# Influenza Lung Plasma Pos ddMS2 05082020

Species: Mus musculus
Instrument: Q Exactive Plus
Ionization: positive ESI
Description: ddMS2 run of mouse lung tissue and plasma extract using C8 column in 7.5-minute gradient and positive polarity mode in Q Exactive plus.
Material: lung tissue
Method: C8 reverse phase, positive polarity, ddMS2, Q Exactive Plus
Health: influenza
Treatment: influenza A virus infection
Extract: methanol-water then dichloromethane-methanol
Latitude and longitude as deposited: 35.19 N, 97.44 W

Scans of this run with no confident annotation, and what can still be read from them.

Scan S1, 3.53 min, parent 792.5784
60.0816(507) [C3H10N+] 67.0550(361) 81.0706(302) 86.0971(2883) [C5H12N+] 91.0548(390) 125.0002(1957) [C2H6O4P+] 184.0737(10000) [C5H15NO4P+] 651.5352(974) [C36H76O7P+]
Interpretation: Ion formula probably C42H83NO10P+. Another ion of the same compound would help confirm this.

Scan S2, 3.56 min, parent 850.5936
60.0816(574) [C3H10N+] 71.0738(347) 86.0971(3040) [C5H12N+] 98.9848(325) 125.0002(1992) [C2H6O4P+] 184.0738(10000) [C5H15NO4P+]
Interpretation: Tentatively the lipid PC 40:6;O (C48H84NO9P, [M+H]+).

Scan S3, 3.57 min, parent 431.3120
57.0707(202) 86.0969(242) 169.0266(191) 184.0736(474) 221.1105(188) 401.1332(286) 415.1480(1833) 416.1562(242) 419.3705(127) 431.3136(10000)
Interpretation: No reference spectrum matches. Formula: undetermined. Low-mass fragments fit 86.0969 C5H12N+, 57.0707 C4H9+.
